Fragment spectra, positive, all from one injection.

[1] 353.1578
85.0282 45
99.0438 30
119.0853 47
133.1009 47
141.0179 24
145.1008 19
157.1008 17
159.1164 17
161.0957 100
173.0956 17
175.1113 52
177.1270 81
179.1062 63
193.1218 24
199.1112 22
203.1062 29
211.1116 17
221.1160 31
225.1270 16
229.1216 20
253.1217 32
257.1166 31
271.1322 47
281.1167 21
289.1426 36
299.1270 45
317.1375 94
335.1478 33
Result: C18H25O7+; most likely C18H24O7 as [M+H]+. No structure assigned. (p = 0.82). Retention 4.2 min.
Assigned peaks: m/z 85.0282 C4H5O2+ | m/z 99.0438 C5H7O2+ | m/z 119.0853 C9H11+ | m/z 133.1009 C10H13+ | m/z 141.0179 C6H5O4+ | m/z 145.1008 C11H13+ | m/z 157.1008 C12H13+ | m/z 159.1164 C12H15+ | m/z 161.0957 C11H13O+ | m/z 173.0956 C12H13O+ | m/z 175.1113 C12H15O+ | m/z 177.1270 C12H17O+ | m/z 179.1062 C11H15O2+ | m/z 193.1218 C12H17O2+ | m/z 199.1112 C14H15O+ | m/z 203.1062 C13H15O2+ | m/z 211.1116 C15H15O+ | m/z 221.1160 C13H17O3+ | m/z 225.1270 C16H17O+ | m/z 229.1216 C15H17O2+ | m/z 253.1217 C17H17O2+ | m/z 257.1166 C16H17O3+ (loss of C2H8O4) | m/z 271.1322 C17H19O3+ (loss of CH6O4) | m/z 281.1167 C18H17O3+ (loss of H8O4) | m/z 289.1426 C17H21O4+ (loss of CH2O2 + H2O) | m/z 299.1270 C18H19O4+ (loss of 3 H2O) | m/z 317.1375 C18H21O5+ (loss of 2 H2O) | m/z 335.1478 C18H23O6+ (loss of H2O)

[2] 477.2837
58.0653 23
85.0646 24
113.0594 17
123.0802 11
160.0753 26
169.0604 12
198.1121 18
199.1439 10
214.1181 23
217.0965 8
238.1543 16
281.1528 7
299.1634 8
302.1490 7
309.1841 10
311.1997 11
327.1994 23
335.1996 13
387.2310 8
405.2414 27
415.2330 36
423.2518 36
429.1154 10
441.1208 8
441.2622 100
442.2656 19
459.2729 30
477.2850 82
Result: Tentative composition C27H41O7+. (p = 0.81). Retention 4.2 min.
Assigned peaks: m/z 85.0646 C5H9O+ | m/z 113.0594 C6H9O2+ | m/z 123.0802 C8H11O+ | m/z 299.1634 C19H23O3+ | m/z 311.1997 C21H27O2+ | m/z 387.2310 C27H31O2+ (loss of H10O5) | m/z 405.2414 C27H33O3+ (loss of H8O4) | m/z 423.2518 C27H35O4+ (loss of 3 H2O) | m/z 441.2622 C27H37O5+ (loss of 2 H2O) | m/z 459.2729 C27H39O6+ (loss of H2O) | m/z 477.2850 precursor

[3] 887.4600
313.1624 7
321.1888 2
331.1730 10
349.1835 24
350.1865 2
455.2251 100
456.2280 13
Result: Tentatively CC(C)CC1NC(=O)C(C)N(C)C(=O)CNC(=O)C(C(O)c2ccccc2)N(C)C1=O or a related isomer (C22H32N4O5, [2M+Na]+). Class: Carboxylic acids and derivatives. Another ion of the same compound would help confirm this. (p = 0.53). Retention 4.2 min.

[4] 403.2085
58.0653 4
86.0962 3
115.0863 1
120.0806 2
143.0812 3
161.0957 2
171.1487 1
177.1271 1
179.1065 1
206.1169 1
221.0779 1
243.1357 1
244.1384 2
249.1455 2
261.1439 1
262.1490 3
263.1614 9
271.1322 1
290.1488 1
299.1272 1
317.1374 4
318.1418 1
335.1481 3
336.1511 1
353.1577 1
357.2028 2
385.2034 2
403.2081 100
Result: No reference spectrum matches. Formula: undetermined. Neutral losses: CH2O2 to 357.2028. Fragments with one fitting formula: 171.1487 C9H19N2O+, 143.0812 C6H11N2O2+, 120.0806 C8H10N+, 115.0863 C5H11N2O+, 86.0962 C5H12N+, 58.0653 C3H8N+. Commonly read as 120.0806 (phenylalanine immonium), 86.0962 (leucine or isoleucine immonium), though other structures fit. Retention 4.2 min.

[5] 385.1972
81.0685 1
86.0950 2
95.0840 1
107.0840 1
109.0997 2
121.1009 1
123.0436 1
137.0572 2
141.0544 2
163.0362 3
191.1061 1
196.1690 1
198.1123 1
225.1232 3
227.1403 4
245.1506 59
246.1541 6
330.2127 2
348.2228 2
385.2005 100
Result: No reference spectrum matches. Formula: undetermined. Retention 4.2 min.

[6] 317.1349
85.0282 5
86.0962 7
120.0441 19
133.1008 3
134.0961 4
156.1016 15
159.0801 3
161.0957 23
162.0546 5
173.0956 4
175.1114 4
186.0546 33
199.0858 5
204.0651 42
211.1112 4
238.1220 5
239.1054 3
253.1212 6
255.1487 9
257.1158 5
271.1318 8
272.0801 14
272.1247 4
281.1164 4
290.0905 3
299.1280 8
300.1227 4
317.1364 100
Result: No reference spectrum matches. Formula: undetermined. Fragments with one fitting formula: 156.1016 C8H14NO2+, 133.1008 C10H13+, 86.0962 C5H12N+, 85.0282 C4H5O2+. Commonly read as 86.0962 (leucine or isoleucine immonium), though other structures fit. Retention 4.2 min.

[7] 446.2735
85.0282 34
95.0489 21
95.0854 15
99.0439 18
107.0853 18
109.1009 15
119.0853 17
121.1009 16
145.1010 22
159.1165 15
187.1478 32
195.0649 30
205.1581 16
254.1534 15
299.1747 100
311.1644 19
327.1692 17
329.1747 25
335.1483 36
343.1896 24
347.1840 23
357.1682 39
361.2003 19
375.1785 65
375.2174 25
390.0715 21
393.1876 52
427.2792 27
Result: Tentative composition C22H40NO8+. This scan alone may not settle the call. Retention 4.2 min.

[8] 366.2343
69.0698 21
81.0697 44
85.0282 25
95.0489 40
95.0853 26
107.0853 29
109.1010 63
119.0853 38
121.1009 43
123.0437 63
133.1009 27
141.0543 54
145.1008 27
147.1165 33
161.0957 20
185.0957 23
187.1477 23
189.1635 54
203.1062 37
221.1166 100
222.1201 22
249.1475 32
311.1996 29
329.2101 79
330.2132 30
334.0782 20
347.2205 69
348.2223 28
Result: C21H33O5+; most likely C21H32O5 as [M+H]+. No structure assigned. What was isolated is the M+1 isotope of that ion. (p = 0.79). Retention 4.2 min.

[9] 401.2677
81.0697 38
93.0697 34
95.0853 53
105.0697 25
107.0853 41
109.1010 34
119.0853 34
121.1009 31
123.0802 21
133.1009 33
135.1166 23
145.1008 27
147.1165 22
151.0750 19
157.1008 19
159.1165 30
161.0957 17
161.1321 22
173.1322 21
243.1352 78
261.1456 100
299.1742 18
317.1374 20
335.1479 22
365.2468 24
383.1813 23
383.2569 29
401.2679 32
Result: Composition C25H37O4+; not identified further. (p = 1.00). Retention 4.2 min.
Assigned peaks: m/z 81.0697 C6H9+ | m/z 93.0697 C7H9+ | m/z 95.0853 C7H11+ | m/z 105.0697 C8H9+ | m/z 107.0853 C8H11+ | m/z 109.1010 C8H13+ | m/z 119.0853 C9H11+ | m/z 123.0802 C8H11O+ | m/z 133.1009 C10H13+ | m/z 135.1166 C10H15+ | m/z 145.1008 C11H13+ | m/z 147.1165 C11H15+ | m/z 151.0750 C9H11O2+ | m/z 157.1008 C12H13+ | m/z 159.1165 C12H15+ | m/z 161.0957 C11H13O+ | m/z 161.1321 C12H17+ | m/z 173.1322 C13H17+ | m/z 365.2468 C25H33O2+ (loss of 2 H2O) | m/z 383.2569 C25H35O3+ (loss of H2O) | m/z 401.2679 precursor

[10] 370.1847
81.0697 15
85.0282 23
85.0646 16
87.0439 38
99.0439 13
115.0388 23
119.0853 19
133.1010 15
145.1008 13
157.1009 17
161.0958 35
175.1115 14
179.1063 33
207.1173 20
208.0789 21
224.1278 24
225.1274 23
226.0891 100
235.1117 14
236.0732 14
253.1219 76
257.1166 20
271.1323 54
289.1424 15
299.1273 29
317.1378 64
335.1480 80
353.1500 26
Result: Composition C18H28NO7+; not identified further. (p = 1.00). Retention 4.2 min.
Assigned peaks: m/z 81.0697 C6H9+ | m/z 85.0282 C4H5O2+ | m/z 85.0646 C5H9O+ | m/z 87.0439 C4H7O2+ | m/z 99.0439 C5H7O2+ | m/z 115.0388 C5H7O3+ | m/z 119.0853 C9H11+ | m/z 133.1010 C10H13+ | m/z 145.1008 C11H13+ | m/z 157.1009 C12H13+ | m/z 161.0958 C11H13O+ | m/z 175.1115 C12H15O+ | m/z 179.1063 C11H15O2+ | m/z 207.1173 C16H15+ | m/z 224.1278 C12H18NO3+ | m/z 225.1274 C16H17O+ | m/z 235.1117 C17H15O+ | m/z 253.1219 C17H17O2+ | m/z 257.1166 C16H17O3+ | m/z 271.1323 C17H19O3+ (loss of CH9NO4) | m/z 289.1424 C17H21O4+ (loss of CH7NO3) | m/z 299.1273 C18H19O4+ (loss of H9NO3) | m/z 317.1378 C18H21O5+ (loss of 2 H2O + NH3) | m/z 335.1480 C18H23O6+ (loss of H2O + NH3)

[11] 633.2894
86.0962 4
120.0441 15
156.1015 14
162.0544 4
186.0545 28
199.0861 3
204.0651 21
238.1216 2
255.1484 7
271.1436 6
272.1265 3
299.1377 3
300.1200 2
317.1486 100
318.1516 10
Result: Possibly a dimer of the ion at 317.1486. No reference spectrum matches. Formula: undetermined. Fragments with one fitting formula: 156.1015 C8H14NO2+. Retention 4.3 min.

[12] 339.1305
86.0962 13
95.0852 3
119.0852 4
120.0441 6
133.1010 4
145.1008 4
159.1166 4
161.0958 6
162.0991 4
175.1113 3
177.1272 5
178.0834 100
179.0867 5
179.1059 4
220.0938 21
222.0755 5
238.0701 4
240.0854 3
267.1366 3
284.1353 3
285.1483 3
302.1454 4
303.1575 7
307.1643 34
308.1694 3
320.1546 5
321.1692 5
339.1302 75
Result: C17H20N2NaO4+; most likely C17H20N2O4 as [M+Na]+. No structure assigned. Another ion of the same compound would help confirm this. (p = 0.76). Retention 4.3 min.
Assigned peaks: m/z 86.0962 C5H12N+ | m/z 120.0441 C7H6NO+ | m/z 133.1010 C10H13+ | m/z 161.0958 C11H13O+ | m/z 177.1272 C12H17O+ | m/z 178.0834 C8H13NNaO2+ | m/z 179.1059 C11H15O2+ | m/z 220.0938 C10H15NNaO3+ | m/z 222.0755 C11H12NO4+ | m/z 339.1302 precursor

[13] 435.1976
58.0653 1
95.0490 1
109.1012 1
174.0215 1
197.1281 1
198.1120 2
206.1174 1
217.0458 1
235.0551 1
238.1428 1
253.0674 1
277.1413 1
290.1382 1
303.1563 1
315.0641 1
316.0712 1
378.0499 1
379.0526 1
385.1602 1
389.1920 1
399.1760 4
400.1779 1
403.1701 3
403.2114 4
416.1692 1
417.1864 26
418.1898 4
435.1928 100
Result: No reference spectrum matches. Candidate ion formulas, none certain: C18H31N2O10+ (69% of fragment height). Neutral losses: H2O to 417.1864, 2 H2O to 399.1760. Retention 4.3 min.

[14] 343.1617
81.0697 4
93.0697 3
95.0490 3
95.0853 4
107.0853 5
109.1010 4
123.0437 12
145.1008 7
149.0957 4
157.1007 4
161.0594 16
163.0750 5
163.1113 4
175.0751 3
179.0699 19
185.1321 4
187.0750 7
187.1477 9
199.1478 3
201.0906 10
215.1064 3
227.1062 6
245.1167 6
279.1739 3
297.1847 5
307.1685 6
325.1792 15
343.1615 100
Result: Tentative composition C17H24N2NaO4+. This scan alone may not settle the call. (p = 0.79). Retention 4.3 min.
Assigned peaks: m/z 81.0697 C6H9+ | m/z 93.0697 C7H9+ | m/z 95.0490 C6H7O+ | m/z 95.0853 C7H11+ | m/z 107.0853 C8H11+ | m/z 109.1010 C8H13+ | m/z 123.0437 C7H7O2+ | m/z 145.1008 C11H13+ | m/z 149.0957 C10H13O+ | m/z 157.1007 C12H13+ | m/z 161.0594 C10H9O2+ | m/z 163.0750 C10H11O2+ | m/z 163.1113 C11H15O+ | m/z 175.0751 C11H11O2+ | m/z 179.0699 C10H11O3+ | m/z 185.1321 C14H17+ | m/z 187.0750 C12H11O2+ | m/z 187.1477 C14H19+ | m/z 199.1478 C15H19+ | m/z 201.0906 C13H13O2+ | m/z 215.1064 C14H15O2+ | m/z 227.1062 C15H15O2+ | m/z 245.1167 C15H17O3+ (loss of C2H7N2NaO) | m/z 343.1615 precursor

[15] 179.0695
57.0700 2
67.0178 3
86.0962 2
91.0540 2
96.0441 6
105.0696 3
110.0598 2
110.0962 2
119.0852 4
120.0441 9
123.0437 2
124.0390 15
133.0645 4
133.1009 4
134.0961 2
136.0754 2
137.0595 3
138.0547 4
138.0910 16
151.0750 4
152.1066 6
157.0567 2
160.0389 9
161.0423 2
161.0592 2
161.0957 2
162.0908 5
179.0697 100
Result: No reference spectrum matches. Formula: undetermined. Neutral losses: CO to 151.0750, C2H2O to 137.0595, CH2O2 to 133.0645, C2H2O3 to 105.0696. Fragments with one fitting formula: 138.0547 C7H8NO2+, 137.0595 C8H9O2+, 124.0390 C6H6NO2+, 123.0437 C7H7O2+, 119.0852 C9H11+, 110.0598 C6H8NO+, 105.0696 C8H9+, 91.0540 C7H7+, 67.0178 C4H3O+, 57.0700 C4H9+. Retention 4.3 min.

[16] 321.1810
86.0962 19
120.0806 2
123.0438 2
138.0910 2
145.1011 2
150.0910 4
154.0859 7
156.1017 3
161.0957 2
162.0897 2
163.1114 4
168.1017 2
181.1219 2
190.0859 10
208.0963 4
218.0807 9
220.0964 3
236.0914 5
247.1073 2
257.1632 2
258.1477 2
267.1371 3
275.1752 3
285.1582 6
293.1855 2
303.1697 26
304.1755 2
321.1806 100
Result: Reads as metal adduct ion. (p = 0.55). Retention 4.3 min.

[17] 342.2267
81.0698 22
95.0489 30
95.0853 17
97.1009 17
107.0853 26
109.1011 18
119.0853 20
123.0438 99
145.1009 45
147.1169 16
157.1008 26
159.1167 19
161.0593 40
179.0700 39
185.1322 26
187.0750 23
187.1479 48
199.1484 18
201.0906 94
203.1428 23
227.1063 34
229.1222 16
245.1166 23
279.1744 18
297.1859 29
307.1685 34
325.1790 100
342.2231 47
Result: C18H32NO5+; most likely C18H28O5 as [M+NH4]+. No structure assigned. This scan alone may not settle the call. (p = 0.78). Retention 4.3 min.
Structure candidates for C18H28O5 [M+NH4]+, most likely first: Hymeglusin, CC(=CC(=O)O)C=C(C)CC(C)CCCCC1OC(=O)C1CO, p=0.25 | CC(=CC(=O)O)C=C(C)C(C)CCCCCC1OC(=O)C1CO, p=0.03 | not listed, p=0.72
Assigned peaks: m/z 81.0698 C6H9+ | m/z 95.0489 C6H7O+ | m/z 95.0853 C7H11+ | m/z 97.1009 C7H13+ | m/z 107.0853 C8H11+ | m/z 109.1011 C8H13+ | m/z 119.0853 C9H11+ | m/z 123.0438 C7H7O2+ | m/z 145.1009 C11H13+ | m/z 147.1169 C11H15+ | m/z 157.1008 C12H13+ | m/z 159.1167 C12H15+ | m/z 161.0593 C10H9O2+ | m/z 179.0700 C10H11O3+ | m/z 185.1322 C14H17+ | m/z 187.0750 C12H11O2+ | m/z 187.1479 C14H19+ | m/z 199.1484 C15H19+ | m/z 229.1222 C15H17O2+ | m/z 342.2231 precursor

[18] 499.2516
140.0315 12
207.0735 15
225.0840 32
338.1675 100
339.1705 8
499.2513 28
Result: Tentative composition C24H36N4NaO6+. (p = 0.54). Retention 4.3 min.
Assigned peaks: m/z 140.0315 C4H7NNaO3+ | m/z 207.0735 C8H12N2NaO3+ | m/z 225.0840 C8H14N2NaO4+ | m/z 338.1675 C14H25N3NaO5+ | m/z 499.2513 precursor

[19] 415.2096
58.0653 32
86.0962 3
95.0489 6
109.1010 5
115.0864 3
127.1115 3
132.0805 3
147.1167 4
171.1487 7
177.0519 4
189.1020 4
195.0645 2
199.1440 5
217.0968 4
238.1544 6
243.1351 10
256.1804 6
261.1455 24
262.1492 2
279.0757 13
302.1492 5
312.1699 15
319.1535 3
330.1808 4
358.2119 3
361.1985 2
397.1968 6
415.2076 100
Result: C22H32NaO6+; most likely C22H32O6 as [M+Na]+. No structure assigned. This scan alone may not settle the call. (p = 0.84). Retention 4.3 min.
Assigned peaks: m/z 95.0489 C6H7O+ | m/z 109.1010 C8H13+ | m/z 127.1115 C8H15O+ | m/z 147.1167 C11H15+ | m/z 177.0519 C8H10NaO3+ | m/z 195.0645 C10H11O4+ | m/z 243.1351 C14H20NaO2+ | m/z 261.1455 C14H22NaO3+ | m/z 302.1492 C16H23NaO4+• | m/z 312.1699 C18H25NaO3+• | m/z 319.1535 C18H23O5+ (loss of C4H9NaO) | m/z 330.1808 C20H26O4+• | m/z 361.1985 C19H30NaO5+ (loss of C3H2O) | m/z 397.1968 C22H30NaO5+ (loss of H2O) | m/z 415.2076 precursor

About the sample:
Sample origin: Alternaria
Instrument: Q Exactive
Extract: ethyl acetate
Method: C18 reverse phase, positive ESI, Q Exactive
Material: fungal culture extract
Time: 3 weeks
Data set: Chemical and Genetic Fungal Diversity
Tags: LCMS, ALTERNARIA
